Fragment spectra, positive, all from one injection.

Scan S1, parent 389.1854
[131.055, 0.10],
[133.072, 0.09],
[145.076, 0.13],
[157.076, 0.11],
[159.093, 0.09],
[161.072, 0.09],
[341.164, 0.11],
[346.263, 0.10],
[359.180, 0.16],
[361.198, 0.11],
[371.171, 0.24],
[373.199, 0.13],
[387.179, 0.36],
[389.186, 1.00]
By mass alone: 157.076 C10H9N2+, 145.076 C9H9N2+. RT = 1.8 min

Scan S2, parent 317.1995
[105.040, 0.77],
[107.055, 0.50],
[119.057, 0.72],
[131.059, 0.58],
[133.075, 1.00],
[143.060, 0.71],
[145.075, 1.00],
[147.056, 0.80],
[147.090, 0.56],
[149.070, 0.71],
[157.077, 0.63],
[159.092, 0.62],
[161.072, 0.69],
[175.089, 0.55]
By mass alone: 159.092 C10H11N2+, 145.075 C9H9N2+. Often a marker: 159.092 (tryptophan immonium); isomers are possible. RT = 1.8 min

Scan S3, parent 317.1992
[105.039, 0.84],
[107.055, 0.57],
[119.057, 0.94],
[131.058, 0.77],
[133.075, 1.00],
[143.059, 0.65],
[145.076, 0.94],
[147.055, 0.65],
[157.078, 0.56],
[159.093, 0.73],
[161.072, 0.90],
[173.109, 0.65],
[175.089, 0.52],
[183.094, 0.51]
By mass alone: 145.076 C9H9N2+. RT = 2.0 min

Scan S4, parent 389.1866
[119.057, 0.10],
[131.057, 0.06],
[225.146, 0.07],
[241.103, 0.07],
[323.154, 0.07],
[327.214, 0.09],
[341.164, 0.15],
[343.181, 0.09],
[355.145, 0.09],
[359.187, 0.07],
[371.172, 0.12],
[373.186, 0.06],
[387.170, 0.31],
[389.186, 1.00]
Best ion formula, uncertain: C24H25N2O3+. A better scan would help confirm this. RT = 1.7 min

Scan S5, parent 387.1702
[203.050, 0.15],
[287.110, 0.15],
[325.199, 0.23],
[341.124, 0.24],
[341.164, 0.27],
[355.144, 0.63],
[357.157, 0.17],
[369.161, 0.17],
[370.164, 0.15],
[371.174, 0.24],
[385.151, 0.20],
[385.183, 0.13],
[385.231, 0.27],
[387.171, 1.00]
Mass differences fit CH4O to 355.144, CH2O2 to 341.164. RT = 1.3 min

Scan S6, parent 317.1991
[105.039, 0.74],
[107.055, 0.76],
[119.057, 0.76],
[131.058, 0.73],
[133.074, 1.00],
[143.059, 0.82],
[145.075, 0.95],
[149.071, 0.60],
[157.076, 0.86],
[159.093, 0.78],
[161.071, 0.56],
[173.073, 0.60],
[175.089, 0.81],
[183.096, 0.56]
By mass alone: 157.076 C10H9N2+. RT = 1.8 min

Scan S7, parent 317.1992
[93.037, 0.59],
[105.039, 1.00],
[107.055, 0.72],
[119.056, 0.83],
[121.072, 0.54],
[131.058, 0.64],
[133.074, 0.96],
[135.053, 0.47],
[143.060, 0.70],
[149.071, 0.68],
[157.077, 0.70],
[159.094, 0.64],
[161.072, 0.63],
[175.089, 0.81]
Unknown. RT = 1.7 min

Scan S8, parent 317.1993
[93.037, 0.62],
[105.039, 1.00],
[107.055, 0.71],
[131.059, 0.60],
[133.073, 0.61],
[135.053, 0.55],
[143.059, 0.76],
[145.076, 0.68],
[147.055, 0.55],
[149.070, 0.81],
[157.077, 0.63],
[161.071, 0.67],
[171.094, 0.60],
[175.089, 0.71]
By mass alone: 145.076 C9H9N2+. RT = 1.8 min

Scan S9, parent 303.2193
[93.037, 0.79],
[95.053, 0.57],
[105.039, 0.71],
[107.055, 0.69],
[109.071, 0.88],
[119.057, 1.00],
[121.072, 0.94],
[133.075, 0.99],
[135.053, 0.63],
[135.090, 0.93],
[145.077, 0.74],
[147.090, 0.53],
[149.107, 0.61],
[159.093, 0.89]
By mass alone: 149.107 C9H13N2+, 145.077 C9H9N2+. RT = 2.0 min

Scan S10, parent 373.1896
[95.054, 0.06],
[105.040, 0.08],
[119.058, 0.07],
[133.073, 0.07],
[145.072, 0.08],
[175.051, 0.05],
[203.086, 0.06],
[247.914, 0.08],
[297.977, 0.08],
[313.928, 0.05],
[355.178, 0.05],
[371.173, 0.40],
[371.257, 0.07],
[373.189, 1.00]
Mass differences fit H2O to 355.178. Tentative formulas, best first: C17H30N2O5P+ (43% of fragment height). RT = 1.4 min

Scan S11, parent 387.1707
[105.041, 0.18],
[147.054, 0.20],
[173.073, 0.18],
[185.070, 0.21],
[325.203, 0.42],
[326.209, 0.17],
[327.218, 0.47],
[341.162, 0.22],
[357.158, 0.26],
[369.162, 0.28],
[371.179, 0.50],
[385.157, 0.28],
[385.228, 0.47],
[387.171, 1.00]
Unknown. RT = 1.7 min

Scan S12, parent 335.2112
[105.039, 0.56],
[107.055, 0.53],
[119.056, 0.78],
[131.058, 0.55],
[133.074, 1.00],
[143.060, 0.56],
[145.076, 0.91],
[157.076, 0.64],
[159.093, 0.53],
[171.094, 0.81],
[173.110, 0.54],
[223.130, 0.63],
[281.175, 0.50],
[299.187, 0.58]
By mass alone: 157.076 C10H9N2+, 145.076 C9H9N2+, 143.060 C9H7N2+. RT = 2.0 min

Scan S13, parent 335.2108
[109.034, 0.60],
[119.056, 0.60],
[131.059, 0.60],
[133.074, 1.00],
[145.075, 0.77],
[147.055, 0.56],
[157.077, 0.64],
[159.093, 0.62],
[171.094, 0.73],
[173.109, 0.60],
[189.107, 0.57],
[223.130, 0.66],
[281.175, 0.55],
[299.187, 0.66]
Unknown. RT = 2.0 min

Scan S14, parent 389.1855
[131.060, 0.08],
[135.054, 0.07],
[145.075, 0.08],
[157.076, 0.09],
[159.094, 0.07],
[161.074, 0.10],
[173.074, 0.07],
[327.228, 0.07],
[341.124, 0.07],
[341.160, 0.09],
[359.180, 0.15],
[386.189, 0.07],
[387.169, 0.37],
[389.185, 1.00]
Best ion formula, uncertain: C24H25N2O3+. A better scan would help confirm this. RT = 1.6 min

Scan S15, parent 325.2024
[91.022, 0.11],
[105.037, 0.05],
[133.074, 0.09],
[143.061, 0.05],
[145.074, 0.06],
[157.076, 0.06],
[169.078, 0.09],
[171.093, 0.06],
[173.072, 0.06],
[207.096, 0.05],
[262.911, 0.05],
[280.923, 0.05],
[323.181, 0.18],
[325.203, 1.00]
By mass alone: 157.076 C10H9N2+. RT = 1.9 min

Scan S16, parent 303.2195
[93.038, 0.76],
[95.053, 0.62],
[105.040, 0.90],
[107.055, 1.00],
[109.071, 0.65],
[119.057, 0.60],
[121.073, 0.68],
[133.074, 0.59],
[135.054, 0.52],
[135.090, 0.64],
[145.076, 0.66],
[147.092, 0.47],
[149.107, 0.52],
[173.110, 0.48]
By mass alone: 149.107 C9H13N2+. RT = 1.9 min

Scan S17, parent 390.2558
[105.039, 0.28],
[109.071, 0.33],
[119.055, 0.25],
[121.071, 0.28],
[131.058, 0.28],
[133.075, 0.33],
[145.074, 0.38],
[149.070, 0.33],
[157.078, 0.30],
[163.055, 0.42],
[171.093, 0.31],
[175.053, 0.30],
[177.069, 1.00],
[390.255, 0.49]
By mass alone: 163.055 C13H7+. RT = 1.5 min

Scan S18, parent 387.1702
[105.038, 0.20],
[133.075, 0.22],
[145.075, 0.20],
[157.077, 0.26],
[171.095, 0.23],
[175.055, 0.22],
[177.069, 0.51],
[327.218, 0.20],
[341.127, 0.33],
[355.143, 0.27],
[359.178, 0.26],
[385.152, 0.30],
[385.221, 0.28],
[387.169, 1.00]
Mass differences fit CH4O to 355.143, C2H6O to 341.127. RT = 1.5 min

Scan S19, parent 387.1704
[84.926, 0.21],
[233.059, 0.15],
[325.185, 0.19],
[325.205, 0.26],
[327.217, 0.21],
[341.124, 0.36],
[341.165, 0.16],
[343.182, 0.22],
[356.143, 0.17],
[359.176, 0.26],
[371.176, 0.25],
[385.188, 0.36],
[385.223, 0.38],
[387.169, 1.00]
Mass differences fit CO to 359.176. RT = 1.6 min

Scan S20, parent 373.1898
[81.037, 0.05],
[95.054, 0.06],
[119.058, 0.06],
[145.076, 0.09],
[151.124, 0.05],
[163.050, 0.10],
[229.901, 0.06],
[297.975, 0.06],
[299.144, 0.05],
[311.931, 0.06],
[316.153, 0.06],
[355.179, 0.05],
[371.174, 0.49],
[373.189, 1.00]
Mass differences fit H2O to 355.179. By mass alone: 145.076 C9H9N2+. RT = 1.4 min

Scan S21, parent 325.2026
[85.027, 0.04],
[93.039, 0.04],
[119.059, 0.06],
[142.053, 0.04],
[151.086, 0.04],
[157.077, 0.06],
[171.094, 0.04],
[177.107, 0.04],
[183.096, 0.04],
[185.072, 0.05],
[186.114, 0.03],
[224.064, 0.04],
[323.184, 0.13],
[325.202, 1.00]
By mass alone: 151.086 C8H11N2O+. RT = 2.0 min

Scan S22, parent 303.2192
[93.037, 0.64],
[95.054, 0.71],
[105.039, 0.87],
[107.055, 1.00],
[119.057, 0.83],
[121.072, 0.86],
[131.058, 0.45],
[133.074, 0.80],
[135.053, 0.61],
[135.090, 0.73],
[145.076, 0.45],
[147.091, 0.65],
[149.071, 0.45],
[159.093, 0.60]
By mass alone: 145.076 C9H9N2+. RT = 1.3 min

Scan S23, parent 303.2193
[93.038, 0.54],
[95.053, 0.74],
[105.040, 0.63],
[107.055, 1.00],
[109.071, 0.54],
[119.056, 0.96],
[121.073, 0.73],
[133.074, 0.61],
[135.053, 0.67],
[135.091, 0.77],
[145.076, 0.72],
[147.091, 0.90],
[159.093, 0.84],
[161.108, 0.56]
By mass alone: 145.076 C9H9N2+. RT = 1.3 min

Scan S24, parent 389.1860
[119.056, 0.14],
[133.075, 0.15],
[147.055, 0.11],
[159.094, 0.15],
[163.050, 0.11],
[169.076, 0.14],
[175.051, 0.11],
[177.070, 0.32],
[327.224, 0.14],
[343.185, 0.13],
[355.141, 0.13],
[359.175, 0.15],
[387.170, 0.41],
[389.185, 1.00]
Best ion formula, uncertain: C24H25N2O3+. A better scan would help confirm this. RT = 1.4 min

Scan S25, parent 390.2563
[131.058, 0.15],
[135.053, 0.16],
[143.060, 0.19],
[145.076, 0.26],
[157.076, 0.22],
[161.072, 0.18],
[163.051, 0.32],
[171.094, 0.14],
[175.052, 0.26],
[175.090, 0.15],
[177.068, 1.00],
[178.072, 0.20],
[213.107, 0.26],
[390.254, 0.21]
By mass alone: 157.076 C10H9N2+, 145.076 C9H9N2+, 143.060 C9H7N2+. RT = 1.4 min

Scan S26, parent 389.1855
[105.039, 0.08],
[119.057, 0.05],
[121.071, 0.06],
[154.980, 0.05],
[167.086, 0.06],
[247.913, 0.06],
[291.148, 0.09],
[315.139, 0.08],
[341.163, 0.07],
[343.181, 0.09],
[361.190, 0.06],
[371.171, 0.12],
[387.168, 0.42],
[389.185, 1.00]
Mass differences fit CO to 361.190. By mass alone: 167.086 C13H11+. RT = 1.7 min

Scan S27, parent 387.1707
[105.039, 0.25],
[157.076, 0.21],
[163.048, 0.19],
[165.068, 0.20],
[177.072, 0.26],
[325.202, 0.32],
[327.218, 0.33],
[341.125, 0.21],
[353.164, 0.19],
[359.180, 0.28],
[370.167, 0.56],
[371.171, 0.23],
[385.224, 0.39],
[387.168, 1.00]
By mass alone: 157.076 C10H9N2+. RT = 1.5 min

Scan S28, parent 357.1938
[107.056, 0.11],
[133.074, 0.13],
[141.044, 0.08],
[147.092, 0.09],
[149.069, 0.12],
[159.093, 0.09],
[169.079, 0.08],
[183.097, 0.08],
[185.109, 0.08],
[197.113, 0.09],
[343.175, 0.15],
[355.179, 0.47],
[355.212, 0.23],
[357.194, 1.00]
Not annotated. RT = 1.6 min

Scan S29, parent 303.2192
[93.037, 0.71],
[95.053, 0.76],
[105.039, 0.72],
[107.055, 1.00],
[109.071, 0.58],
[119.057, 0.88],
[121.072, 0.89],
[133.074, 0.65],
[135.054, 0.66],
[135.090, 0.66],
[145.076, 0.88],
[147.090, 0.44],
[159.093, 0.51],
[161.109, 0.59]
By mass alone: 145.076 C9H9N2+. RT = 1.9 min

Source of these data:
Organism or sample type: Sarcophyton trocheliophorum
Mass spectrometer: maXis
Setting: Short Drop-Off
Method: C18 reverse phase, ESI positive, maXis
Material: soft coral crude extract
Latitude and longitude as deposited: 7.27 N, 134.53 E
Extract: dichloromethane-methanol (1:1)
Data set: Sarcophyton coral samples from Palau
